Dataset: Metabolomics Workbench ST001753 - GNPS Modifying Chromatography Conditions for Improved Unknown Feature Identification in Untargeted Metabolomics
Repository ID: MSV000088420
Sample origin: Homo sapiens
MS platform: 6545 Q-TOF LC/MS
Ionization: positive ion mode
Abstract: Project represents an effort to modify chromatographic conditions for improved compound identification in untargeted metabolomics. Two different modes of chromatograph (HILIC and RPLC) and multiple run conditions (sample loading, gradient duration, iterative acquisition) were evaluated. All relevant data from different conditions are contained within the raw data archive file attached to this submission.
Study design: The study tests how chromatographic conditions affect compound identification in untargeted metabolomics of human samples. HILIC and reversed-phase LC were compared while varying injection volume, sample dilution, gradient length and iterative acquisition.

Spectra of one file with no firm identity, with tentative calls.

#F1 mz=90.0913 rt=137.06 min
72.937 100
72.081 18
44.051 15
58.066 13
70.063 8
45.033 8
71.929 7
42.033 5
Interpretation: Best ion formula, uncertain: C4H12NO+. This spectrum alone may not be enough to confirm it. Much of the strong signal is not assigned to this ion.

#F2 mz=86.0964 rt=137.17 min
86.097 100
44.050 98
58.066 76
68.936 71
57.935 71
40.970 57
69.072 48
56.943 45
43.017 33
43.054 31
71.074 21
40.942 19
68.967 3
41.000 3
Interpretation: Ion formula C5H12N+; adduct and structure open.

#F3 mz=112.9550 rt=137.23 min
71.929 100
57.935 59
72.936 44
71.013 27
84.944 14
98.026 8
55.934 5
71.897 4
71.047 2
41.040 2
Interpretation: Reads as inorganic or metal-containing ion. (p = 0.80)

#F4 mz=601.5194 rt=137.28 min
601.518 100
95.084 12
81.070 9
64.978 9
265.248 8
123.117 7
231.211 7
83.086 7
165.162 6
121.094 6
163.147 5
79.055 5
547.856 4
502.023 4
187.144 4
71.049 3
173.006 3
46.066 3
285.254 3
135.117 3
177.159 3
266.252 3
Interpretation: Low-mass fragments fit 135.117 C10H15+, 123.117 C9H15+, 83.086 C6H11+, 81.070 C6H9+, 71.049 C4H7O+. No formula scored well. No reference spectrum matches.

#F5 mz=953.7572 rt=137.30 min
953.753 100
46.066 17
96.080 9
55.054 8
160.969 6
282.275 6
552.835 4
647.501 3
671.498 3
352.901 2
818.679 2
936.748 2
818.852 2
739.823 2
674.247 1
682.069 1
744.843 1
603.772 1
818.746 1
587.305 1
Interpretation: Low-mass fragments fit 96.080 C6H10N+, 55.054 C4H7+, 46.066 C2H8N+. No formula scored well. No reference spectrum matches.

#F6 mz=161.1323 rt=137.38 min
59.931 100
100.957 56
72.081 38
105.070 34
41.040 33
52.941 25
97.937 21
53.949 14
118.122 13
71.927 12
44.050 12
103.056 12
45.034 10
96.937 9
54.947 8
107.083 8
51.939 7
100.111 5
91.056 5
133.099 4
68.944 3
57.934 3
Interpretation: Best ion formula, uncertain: C12H17+. This spectrum alone may not be enough to confirm it. Much of the strong signal is not assigned to this ion.

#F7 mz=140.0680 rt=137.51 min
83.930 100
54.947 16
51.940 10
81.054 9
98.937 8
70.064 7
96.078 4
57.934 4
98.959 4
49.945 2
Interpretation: Reads as inorganic or metal-containing ion. (p = 0.80)

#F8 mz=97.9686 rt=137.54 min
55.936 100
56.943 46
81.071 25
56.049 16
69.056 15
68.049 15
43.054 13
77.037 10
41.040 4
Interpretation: Reads as inorganic or metal-containing ion. (p = 0.80)

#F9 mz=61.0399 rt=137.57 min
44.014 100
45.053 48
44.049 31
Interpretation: Best ion formula, uncertain: CH5N2O+. (p = 0.55).
Chance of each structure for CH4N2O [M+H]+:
  Urea, NC(N)=O (45%)
  not listed (55%)
Peaks:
  44.014 = CH2NO+ (NH3 lost)

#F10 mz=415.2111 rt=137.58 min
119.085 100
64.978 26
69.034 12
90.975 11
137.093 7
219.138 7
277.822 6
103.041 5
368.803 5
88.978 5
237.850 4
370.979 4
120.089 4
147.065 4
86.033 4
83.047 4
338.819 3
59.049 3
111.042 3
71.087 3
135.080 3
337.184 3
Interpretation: Likely formula C24H30O6 ([M+H]+, ion C24H31O6+). (p = 0.74).
Chance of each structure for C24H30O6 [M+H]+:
  Austinoneol, C=C1C2(C)CC3=C(C)C4(C=CC(=O)OC4(C)C)CCC3(C)C1(C(=O)OC)C(=O)C2O (20%)
  not listed (80%)
Peaks:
  219.138 = C14H19O2+ (C10H12O4 lost)
  147.065 = C6H11O4+
  119.085 = C9H11+
  69.034 = C4H5O+

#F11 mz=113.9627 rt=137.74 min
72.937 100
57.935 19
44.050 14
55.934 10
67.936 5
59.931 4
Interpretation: Reads as inorganic or metal-containing ion. (p = 0.80)

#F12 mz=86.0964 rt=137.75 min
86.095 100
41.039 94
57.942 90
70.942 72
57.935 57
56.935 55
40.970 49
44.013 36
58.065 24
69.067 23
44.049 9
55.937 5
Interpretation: Likely formula C5H11N ([M+H]+, ion C5H12N+). Much of the strong signal is not assigned to this ion.

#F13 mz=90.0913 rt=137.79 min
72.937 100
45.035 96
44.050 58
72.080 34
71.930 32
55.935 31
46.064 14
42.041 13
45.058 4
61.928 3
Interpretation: Best ion formula, uncertain: C4H12NO+. This spectrum alone may not be enough to confirm it.

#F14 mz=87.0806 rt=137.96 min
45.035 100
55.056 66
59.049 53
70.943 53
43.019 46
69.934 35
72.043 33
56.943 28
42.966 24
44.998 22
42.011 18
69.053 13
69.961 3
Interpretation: Best ion formula, uncertain: C5H11O+. This spectrum alone may not be enough to confirm it.

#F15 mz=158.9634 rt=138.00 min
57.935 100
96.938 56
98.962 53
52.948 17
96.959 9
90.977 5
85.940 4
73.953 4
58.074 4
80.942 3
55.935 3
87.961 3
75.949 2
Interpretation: Reads as inorganic or metal-containing ion. (p = 0.80)

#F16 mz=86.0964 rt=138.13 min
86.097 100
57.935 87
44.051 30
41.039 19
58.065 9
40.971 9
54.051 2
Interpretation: Best ion formula, uncertain: C5H12N+. This spectrum alone may not be enough to confirm it.

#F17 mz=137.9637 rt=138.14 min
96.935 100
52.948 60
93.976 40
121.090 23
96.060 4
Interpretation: Reads as inorganic or metal-containing ion. (p = 0.65)

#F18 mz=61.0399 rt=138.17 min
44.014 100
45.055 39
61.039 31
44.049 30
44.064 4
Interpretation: Best ion formula, uncertain: CH5N2O+. (p = 0.55).
Chance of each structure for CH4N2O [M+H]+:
  Urea, NC(N)=O (45%)
  not listed (55%)
Peaks:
  61.039 = precursor
  44.014 = CH2NO+ (NH3 lost)

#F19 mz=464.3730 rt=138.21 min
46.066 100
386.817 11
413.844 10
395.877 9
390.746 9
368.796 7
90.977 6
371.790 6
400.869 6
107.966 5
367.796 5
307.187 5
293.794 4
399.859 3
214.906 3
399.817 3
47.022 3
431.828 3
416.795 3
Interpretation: Best ion formula, uncertain: C28H50NO4+. (p = 0.76).
Peaks:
  46.066 = C2H8N+

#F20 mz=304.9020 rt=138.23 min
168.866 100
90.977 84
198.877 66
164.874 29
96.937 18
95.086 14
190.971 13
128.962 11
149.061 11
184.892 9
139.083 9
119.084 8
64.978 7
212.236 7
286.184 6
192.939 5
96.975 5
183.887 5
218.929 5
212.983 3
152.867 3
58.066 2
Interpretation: Reads as inorganic or metal-containing ion. (p = 0.80)

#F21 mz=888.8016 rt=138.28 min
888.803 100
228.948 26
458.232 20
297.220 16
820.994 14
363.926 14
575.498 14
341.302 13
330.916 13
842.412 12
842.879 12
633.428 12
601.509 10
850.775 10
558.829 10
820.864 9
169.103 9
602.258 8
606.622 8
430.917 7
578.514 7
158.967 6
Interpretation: Best ion formula, uncertain: C56H106NO6+.

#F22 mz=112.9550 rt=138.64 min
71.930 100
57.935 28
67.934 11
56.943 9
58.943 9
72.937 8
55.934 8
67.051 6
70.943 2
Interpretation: Reads as inorganic or metal-containing ion. (p = 0.80)
